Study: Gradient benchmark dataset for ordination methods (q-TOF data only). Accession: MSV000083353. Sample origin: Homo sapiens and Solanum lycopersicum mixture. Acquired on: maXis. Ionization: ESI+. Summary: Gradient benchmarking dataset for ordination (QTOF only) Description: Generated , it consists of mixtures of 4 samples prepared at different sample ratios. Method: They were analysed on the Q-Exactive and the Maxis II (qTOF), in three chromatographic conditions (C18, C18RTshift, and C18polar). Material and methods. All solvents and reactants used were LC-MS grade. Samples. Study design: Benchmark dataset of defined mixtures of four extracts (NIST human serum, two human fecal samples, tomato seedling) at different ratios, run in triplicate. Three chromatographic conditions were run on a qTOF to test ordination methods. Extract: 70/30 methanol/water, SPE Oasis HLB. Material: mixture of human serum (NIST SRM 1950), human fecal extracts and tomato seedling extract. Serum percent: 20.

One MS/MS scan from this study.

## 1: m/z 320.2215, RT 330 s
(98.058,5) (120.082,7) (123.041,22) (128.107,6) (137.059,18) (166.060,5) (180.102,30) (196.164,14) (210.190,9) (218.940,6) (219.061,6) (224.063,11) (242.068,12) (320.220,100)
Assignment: Ion formula probably C19H30NO3+.
